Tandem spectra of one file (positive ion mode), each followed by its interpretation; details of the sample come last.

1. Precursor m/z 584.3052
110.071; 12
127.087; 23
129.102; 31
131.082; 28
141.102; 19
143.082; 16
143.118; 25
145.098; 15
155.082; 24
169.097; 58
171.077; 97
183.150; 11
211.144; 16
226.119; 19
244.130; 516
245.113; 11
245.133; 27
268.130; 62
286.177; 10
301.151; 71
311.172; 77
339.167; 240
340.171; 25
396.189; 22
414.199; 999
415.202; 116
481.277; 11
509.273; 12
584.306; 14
Tentative composition C25H42N7O9+. (p = 0.64). Elutes at 1.6 min.
Annotated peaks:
169.097 C8H13N2O2+
171.077 C7H11N2O3+
244.130 C10H18N3O4+
268.130 C12H18N3O4+
301.151 C12H21N4O5+
311.172 C14H23N4O4+
339.167 C15H23N4O5+
414.199 C17H28N5O7+
584.306 precursor

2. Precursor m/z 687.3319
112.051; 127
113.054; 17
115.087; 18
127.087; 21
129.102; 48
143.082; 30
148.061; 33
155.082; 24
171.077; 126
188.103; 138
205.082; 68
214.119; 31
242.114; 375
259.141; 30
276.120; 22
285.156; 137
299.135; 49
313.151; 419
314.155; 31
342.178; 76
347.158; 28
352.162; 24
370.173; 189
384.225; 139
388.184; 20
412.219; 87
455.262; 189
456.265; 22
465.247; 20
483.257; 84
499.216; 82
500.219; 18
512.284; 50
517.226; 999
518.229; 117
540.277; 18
Ion C28H47N8O12+, likely [M+H]+ of C28H46N8O12; structure open. (p = 0.73). Elutes at 1.6 min.
Annotated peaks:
112.051 C4H6N3O+
171.077 C7H11N2O3+
188.103 C7H14N3O3+
205.082 C7H13N2O5+
242.114 C10H16N3O4+
285.156 C12H21N4O4+
342.178 C14H24N5O5+
370.173 C15H24N5O6+
499.216 C20H31N6O9+
517.226 C20H33N6O10+

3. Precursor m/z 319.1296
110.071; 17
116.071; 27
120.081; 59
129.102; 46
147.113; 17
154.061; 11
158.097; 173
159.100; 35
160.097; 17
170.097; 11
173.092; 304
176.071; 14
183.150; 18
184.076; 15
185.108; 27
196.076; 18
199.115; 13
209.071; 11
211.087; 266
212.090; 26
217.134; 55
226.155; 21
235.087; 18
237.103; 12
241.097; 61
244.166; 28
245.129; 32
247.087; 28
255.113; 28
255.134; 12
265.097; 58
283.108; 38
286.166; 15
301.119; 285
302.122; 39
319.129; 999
Tentative composition C16H19N2O5+. (p = 0.65). Elutes at 1.5 min.
Annotated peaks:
116.071 C5H10NO2+
158.097 C11H12N+
160.097 C7H14NO3+
173.092 C7H13N2O3+
176.071 C10H10NO2+
184.076 C12H10NO+
185.108 C12H13N2+
196.076 C13H10NO+
211.087 C13H11N2O+
217.134 C13H17N2O+
235.087 C15H11N2O+ (loss of CH8O4)
237.103 C15H13N2O+ (loss of CH6O4)
241.097 C14H13N2O2+ (loss of C2H6O3)
245.129 C14H17N2O2+ (loss of C2H2O3)
247.087 C16H11N2O+ (loss of H8O4)
255.113 C15H15N2O2+ (loss of CH2O2 + H2O)
265.097 C16H13N2O2+ (loss of 3 H2O)
283.108 C16H15N2O3+ (loss of 2 H2O)
301.119 C16H17N2O4+ (loss of H2O)
319.129 precursor

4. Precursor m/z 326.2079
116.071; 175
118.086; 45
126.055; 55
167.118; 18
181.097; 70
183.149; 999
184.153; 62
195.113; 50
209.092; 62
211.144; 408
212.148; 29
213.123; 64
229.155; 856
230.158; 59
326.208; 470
Tentatively Pro-Pro-Ile, CCC(C)C(NC(=O)C1CCCN1C(=O)C1CCCN1)C(=O)O or a related isomer (C16H27N3O4, [M+H]+). Likely class: Polypeptides. (p = 0.51). Elutes at 1.7 min.
Annotated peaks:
116.071 C5H10NO2+
118.086 C5H12NO2+
126.055 C6H8NO2+
181.097 C9H13N2O2+
183.149 C10H19N2O+
195.113 C10H15N2O2+
209.092 C10H13N2O3+
211.144 C11H19N2O2+
213.123 C10H17N2O3+
229.155 C11H21N2O3+ (loss of C5H7NO)
326.208 precursor
Chance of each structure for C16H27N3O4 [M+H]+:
Pro-Ile-Pro, CCC(C)C(NC(=O)C1CCCN1)C(=O)N1CCCC1C(=O)O: 0.20
Pro-Pro-Ile, CCC(C)C(NC(=O)C1CCCN1C(=O)C1CCCN1)C(=O)O: 0.11
Pro-Leu-Pro, CC(C)CC(NC(=O)C1CCCN1)C(=O)N1CCCC1C(=O)O: 0.08
Pro-Pro-Leu, CC(C)CC(NC(=O)C1CCCN1C(=O)C1CCCN1)C(=O)O: 0.05
not listed: 0.56

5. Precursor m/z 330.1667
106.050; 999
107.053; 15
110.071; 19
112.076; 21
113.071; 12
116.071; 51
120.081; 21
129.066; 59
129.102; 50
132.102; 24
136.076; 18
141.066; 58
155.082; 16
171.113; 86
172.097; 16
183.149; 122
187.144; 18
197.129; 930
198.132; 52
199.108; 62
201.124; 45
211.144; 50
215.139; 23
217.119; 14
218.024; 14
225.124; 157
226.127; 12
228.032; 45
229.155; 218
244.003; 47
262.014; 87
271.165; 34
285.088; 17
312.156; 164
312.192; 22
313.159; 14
Ion C14H24N3O6+, likely [M+H]+ of C14H23N3O6; structure open. (p = 0.88). Elutes at 1.4 min.
Annotated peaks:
106.050 C3H8NO3+
116.071 C5H10NO2+
129.066 C5H9N2O2+
141.066 C6H9N2O2+
171.113 C8H15N2O2+
183.149 C10H19N2O+
197.129 C10H17N2O2+
199.108 C9H15N2O3+
201.124 C9H17N2O3+
211.144 C11H19N2O2+
225.124 C11H17N2O3+
229.155 C11H21N2O3+
312.156 C14H22N3O5+ (loss of H2O)

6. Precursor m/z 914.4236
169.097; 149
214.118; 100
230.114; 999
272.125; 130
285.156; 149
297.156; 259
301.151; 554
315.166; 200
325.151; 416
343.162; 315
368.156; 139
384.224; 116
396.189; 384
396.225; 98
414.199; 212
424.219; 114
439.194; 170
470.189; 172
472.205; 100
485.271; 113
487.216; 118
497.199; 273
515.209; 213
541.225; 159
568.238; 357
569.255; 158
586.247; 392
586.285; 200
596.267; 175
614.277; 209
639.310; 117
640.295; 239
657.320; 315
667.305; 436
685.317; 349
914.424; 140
Tentative composition C42H60N9O14+. Another ion of the same compound would help confirm this. (p = 0.64). Elutes at 1.5 min.
Annotated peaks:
169.097 C8H13N2O2+
214.118 C9H16N3O3+
230.114 C9H16N3O4+
301.151 C12H21N4O5+
586.247 C23H36N7O11+
914.424 precursor

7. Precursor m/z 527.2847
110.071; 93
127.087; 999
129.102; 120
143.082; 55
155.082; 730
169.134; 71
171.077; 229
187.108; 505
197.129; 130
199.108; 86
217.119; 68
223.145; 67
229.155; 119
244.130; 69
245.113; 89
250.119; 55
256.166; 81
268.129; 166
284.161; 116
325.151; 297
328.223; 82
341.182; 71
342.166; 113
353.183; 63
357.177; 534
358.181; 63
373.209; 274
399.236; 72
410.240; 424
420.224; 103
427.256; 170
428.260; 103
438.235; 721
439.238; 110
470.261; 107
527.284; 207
Tentative composition C23H39N6O8+. This scan alone may not settle the call. (p = 0.61). Elutes at 1.6 min.
Annotated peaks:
110.071 C5H8N3+
127.087 C6H11N2O+
143.082 C6H11N2O2+
155.082 C7H11N2O2+
169.134 C9H17N2O+
171.077 C7H11N2O3+
187.108 C8H15N2O3+
197.129 C10H17N2O2+
199.108 C9H15N2O3+
217.119 C9H17N2O4+
223.145 C12H19N2O2+
229.155 C11H21N2O3+
244.130 C10H18N3O4+
245.113 C10H17N2O5+
250.119 C12H16N3O3+
256.166 C12H22N3O3+
268.129 C12H18N3O4+
284.161 C13H22N3O4+
325.151 C14H21N4O5+
328.223 C16H30N3O4+
341.182 C15H25N4O5+
342.166 C15H24N3O6+
353.183 C16H25N4O5+
357.177 C15H25N4O6+
373.209 C16H29N4O6+
399.236 C17H31N6O5+
410.240 C19H32N5O5+
420.224 C20H30N5O5+
427.256 C20H35N4O6+
438.235 C20H32N5O6+ (loss of C3H7NO2)
470.261 C21H36N5O7+ (loss of C2H3NO)
527.284 precursor

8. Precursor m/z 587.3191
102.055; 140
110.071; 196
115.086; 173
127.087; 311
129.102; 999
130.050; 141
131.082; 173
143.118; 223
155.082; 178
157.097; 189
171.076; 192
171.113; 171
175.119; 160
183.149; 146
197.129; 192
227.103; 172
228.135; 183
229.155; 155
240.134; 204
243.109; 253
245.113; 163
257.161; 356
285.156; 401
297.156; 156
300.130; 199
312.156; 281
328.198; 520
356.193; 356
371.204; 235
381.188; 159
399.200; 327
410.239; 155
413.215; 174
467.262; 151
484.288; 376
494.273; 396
Small ions: 171.113 C8H15N2O2+, 171.076 C7H11N2O3+, 157.097 C7H13N2O2+, 155.082 C7H11N2O2+, 143.118 C7H15N2O+, 131.082 C5H11N2O2+, 130.050 C5H8NO3+, 127.087 C6H11N2O+, 115.086 C5H11N2O+, 110.071 C5H8N3+, 102.055 C4H8NO2+. Possible markers: 110.071 (histidine immonium). Candidate ion formulas, none certain: C29H43N6O7+, score 0.13. Elutes at 1.7 min.

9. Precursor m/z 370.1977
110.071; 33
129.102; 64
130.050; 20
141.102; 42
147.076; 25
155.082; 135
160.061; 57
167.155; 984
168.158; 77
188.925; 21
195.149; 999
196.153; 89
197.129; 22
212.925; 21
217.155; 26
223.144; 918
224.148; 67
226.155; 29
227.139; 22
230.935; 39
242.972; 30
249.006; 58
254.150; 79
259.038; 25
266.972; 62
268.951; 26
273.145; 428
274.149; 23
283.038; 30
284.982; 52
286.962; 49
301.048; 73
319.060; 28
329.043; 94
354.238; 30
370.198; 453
Ion C17H28N3O6+, likely [M+H]+ of C17H27N3O6; structure open. (p = 0.88). Elutes at 1.4 min.
Annotated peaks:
141.102 C7H13N2O+
155.082 C7H11N2O2+
160.061 C6H10NO4+
167.155 C10H19N2+
195.149 C11H19N2O+
223.144 C12H19N2O2+
254.150 C12H20N3O3+
273.145 C12H21N2O5+ (loss of C5H7NO)
370.198 precursor

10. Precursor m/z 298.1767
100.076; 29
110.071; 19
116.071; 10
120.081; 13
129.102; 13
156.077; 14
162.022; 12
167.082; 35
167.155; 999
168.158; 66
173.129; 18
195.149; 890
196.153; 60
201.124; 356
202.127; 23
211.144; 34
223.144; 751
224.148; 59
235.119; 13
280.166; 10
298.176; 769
Tentative composition C14H24N3O4+. (p = 0.52). Elutes at 1.4 min.
Annotated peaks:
167.155 C10H19N2+
195.149 C11H19N2O+
201.124 C9H17N2O3+ (loss of C5H7NO)
223.144 C12H19N2O2+ (loss of C2H5NO2)
298.176 precursor

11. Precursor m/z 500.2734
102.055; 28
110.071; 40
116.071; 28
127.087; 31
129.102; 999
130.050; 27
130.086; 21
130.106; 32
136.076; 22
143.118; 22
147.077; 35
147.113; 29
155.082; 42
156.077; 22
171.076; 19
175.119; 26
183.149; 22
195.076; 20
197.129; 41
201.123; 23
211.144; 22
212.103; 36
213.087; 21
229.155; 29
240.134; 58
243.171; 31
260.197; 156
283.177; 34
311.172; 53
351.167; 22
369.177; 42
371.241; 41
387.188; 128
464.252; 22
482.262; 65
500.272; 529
Tentative composition C22H38N5O8+. (p = 0.53). Elutes at 1.7 min.
Annotated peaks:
110.071 C5H8N3+
155.082 C7H11N2O2+
197.129 C10H17N2O2+
240.134 C11H18N3O3+
260.197 C12H26N3O3+
311.172 C14H23N4O4+
369.177 C16H25N4O6+
387.188 C16H27N4O7+
482.262 C22H36N5O7+ (loss of H2O)
500.272 precursor

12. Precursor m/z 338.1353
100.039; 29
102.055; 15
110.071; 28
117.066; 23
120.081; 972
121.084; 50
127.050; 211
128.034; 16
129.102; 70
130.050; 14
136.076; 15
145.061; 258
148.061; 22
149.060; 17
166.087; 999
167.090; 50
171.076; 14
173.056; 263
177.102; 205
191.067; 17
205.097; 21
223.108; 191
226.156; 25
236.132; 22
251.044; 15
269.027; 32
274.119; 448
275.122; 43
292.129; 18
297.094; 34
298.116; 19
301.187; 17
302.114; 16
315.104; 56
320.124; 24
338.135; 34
Tentatively Asp-Gly-Phe, NC(CC(=O)O)C(=O)NCC(=O)NC(Cc1ccccc1)C(=O)O or a related isomer (C15H19N3O6, [M+H]+). (p = 0.64). Elutes at 1.4 min.
Annotated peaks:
127.050 C5H7N2O2+
145.061 C5H9N2O3+
166.087 C9H12NO2+
173.056 C6H9N2O4+
177.102 C10H13N2O+
223.108 C11H15N2O3+
274.119 C14H16N3O3+ (loss of CH2O2 + H2O)
338.135 precursor
Chance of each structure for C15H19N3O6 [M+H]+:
Asp-Gly-Phe, NC(CC(=O)O)C(=O)NCC(=O)NC(Cc1ccccc1)C(=O)O: 0.64
not listed: 0.36

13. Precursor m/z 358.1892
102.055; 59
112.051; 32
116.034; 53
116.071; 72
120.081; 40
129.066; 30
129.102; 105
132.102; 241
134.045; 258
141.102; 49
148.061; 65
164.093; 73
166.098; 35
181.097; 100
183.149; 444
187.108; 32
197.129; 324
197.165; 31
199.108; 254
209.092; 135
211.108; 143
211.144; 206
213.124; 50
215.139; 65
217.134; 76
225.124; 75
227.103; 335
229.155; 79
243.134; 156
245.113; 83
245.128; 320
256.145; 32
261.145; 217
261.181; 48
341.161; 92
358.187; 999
Tentative composition C18H24N5O3+. (p = 0.73). Elutes at 1.7 min.
Annotated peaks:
102.055 C4H8NO2+
112.051 C4H6N3O+
116.034 C4H6NO3+
116.071 C5H10NO2+
129.066 C5H9N2O2+
132.102 C6H14NO2+
141.102 C7H13N2O+
164.093 C7H10N5+
166.098 C8H12N3O+
181.097 C9H13N2O2+
183.149 C10H19N2O+
187.108 C8H15N2O3+
197.129 C10H17N2O2+
199.108 C9H15N2O3+
209.092 C10H13N2O3+
211.108 C10H15N2O3+
211.144 C11H19N2O2+
213.124 C10H17N2O3+
215.139 C10H19N2O3+
217.134 C13H17N2O+
225.124 C11H17N2O3+
245.128 C14H17N2O2+
256.145 C15H18N3O+
341.161 C18H21N4O3+ (loss of NH3)
358.187 precursor

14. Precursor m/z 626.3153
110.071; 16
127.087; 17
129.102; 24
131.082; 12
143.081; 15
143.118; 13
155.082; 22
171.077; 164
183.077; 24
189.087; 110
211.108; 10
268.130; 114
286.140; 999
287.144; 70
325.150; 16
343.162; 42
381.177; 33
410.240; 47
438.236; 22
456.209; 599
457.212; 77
Tentative composition C27H44N7O10+. (p = 0.66). Elutes at 1.7 min.
Annotated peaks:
171.077 C7H11N2O3+
189.087 C7H13N2O4+
268.130 C12H18N3O4+
286.140 C12H20N3O5+
343.162 C14H23N4O6+
456.209 C19H30N5O8+

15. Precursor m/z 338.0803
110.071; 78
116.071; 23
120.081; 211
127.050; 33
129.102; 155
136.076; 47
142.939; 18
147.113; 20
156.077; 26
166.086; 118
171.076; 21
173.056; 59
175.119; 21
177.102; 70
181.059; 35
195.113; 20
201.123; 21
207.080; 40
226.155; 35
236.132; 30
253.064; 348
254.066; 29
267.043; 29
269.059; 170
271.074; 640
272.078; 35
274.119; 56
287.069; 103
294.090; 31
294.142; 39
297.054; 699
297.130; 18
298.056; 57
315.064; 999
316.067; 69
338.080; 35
Small ions: 173.056 C6H9N2O4+, 110.071 C5H8N3+. Elutes at 1.5 min.

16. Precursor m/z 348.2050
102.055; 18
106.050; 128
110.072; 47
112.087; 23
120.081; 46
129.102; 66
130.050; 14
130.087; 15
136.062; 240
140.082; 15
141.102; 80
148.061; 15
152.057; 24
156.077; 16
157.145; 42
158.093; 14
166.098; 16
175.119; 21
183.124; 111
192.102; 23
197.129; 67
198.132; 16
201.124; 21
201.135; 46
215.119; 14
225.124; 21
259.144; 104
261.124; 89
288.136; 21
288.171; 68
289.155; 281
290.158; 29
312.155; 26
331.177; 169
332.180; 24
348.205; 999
Small ions: 158.093 C6H12N3O2+, 157.145 C7H17N4+, 148.061 C5H10NO4+, 141.102 C7H13N2O+, 140.082 C6H10N3O+, 136.062 C5H6N5+, 130.087 C6H12NO2+, 130.050 C5H8NO3+, 112.087 C5H10N3+, 110.072 C5H8N3+, 106.050 C3H8NO3+, 102.055 C4H8NO2+. Possible markers: 136.062 (protonated adenine), 110.072 (histidine immonium). Elutes at 1.5 min.

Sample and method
Source: Pseudomonas sp. OK266
MS platform: Q Exactive
Preparation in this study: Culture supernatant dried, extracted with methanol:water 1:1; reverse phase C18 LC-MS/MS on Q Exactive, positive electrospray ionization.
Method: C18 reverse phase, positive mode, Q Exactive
Extract: methanol-water (1:1)
Material: culture supernatant
Medium: R2A
Strain: Pseudomonas sp. OK266
Data set: Populus trees 153 microbial isolates
